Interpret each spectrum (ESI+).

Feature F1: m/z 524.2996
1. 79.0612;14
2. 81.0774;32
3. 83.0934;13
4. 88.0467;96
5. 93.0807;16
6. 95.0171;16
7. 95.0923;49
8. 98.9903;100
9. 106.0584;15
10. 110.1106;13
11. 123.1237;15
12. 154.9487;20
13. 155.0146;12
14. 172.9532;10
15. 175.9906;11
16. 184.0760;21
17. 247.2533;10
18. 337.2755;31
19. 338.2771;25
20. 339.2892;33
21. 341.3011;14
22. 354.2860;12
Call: Best ion formula, uncertain: C24H47NO9P+. A better scan would help confirm this. Much of the strong signal is not assigned to this ion. RT 216 s.

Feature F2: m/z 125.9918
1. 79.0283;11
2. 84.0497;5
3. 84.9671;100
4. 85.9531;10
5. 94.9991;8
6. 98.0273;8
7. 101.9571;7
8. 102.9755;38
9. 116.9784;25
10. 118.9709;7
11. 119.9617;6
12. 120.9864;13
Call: Reads as inorganic or metal-containing ion. RT 217 s.

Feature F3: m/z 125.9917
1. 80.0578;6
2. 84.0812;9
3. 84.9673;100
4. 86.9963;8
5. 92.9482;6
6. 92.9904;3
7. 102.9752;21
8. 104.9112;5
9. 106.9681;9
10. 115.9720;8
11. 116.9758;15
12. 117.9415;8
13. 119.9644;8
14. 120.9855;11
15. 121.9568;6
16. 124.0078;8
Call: Reads as inorganic or metal-containing ion. A better scan would help confirm this. RT 219 s.

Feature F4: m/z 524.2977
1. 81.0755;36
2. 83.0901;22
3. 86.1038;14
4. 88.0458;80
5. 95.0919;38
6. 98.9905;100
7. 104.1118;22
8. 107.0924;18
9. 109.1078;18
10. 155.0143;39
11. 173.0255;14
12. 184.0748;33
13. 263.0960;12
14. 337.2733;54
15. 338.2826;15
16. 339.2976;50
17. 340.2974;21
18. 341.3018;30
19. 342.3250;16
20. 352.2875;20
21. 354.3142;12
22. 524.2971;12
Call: Ion formula C24H47NO9P+; adduct and structure open. Much of the strong signal is not assigned to this ion. RT 219 s.

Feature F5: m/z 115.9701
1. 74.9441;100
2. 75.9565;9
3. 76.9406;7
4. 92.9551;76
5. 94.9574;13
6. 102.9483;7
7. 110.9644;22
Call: Reads as inorganic or metal-containing ion. RT 220 s.

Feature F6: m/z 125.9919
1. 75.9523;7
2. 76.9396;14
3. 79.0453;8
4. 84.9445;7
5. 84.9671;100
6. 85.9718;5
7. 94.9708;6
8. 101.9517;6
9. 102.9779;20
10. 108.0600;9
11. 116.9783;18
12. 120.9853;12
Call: Reads as inorganic or metal-containing ion. RT 220 s.

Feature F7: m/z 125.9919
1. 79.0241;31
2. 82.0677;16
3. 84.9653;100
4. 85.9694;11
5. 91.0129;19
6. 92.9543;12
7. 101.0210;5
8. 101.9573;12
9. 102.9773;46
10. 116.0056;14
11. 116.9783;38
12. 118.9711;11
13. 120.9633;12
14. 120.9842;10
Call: Reads as inorganic or metal-containing ion. A better scan would help confirm this. RT 221 s.

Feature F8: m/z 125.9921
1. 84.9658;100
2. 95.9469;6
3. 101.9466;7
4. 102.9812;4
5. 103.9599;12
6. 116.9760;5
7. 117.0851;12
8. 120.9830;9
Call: Reads as inorganic or metal-containing ion. A better scan would help confirm this. RT 222 s.

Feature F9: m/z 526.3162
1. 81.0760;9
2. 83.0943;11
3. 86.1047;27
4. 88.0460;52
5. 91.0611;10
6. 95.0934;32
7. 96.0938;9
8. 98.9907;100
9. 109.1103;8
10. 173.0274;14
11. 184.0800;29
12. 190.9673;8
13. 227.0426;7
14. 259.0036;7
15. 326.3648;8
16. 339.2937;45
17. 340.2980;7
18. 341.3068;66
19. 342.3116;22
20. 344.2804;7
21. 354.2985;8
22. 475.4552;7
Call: Ion formula C24H49NO9P+; adduct and structure open. RT 222 s.

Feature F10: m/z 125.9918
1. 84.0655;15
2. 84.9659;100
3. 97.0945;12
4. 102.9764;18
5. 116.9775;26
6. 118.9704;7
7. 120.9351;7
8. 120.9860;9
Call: Reads as inorganic or metal-containing ion. RT 223 s.

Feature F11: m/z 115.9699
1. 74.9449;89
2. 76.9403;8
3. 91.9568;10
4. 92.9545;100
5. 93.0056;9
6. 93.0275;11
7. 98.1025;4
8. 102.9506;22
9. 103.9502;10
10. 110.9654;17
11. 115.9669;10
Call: Reads as inorganic or metal-containing ion. RT 225 s.

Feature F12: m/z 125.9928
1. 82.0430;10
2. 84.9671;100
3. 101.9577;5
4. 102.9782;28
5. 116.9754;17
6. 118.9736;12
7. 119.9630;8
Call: Reads as inorganic or metal-containing ion. RT 225 s.

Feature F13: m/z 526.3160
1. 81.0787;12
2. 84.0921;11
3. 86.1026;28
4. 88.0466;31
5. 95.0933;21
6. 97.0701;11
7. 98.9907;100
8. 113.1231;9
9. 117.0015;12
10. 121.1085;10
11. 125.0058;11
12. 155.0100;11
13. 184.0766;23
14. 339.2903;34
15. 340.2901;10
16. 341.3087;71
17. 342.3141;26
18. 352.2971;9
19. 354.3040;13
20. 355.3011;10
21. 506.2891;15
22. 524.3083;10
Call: Best ion formula, uncertain: C24H49NO9P+. RT 226 s.

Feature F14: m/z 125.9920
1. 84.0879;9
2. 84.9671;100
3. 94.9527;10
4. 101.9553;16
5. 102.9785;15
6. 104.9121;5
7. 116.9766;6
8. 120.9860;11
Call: Reads as inorganic or metal-containing ion. RT 227 s.

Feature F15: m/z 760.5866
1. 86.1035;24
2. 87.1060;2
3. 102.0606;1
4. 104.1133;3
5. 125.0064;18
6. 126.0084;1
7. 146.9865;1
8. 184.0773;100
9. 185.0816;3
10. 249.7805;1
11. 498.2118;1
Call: Ion C42H83NO8P+, likely [M+H]+ of C42H82NO8P; structure open. A better scan would help confirm this. RT 227 s.
Assigned peaks: 184.0773 C12H10NO+

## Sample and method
MS platform: impact
Method: LC-MS C18 positive ESI, maXis Impact
Run type: blank
Keywords: Chagas, fecal, Trypanosoma cruzi
MassIVE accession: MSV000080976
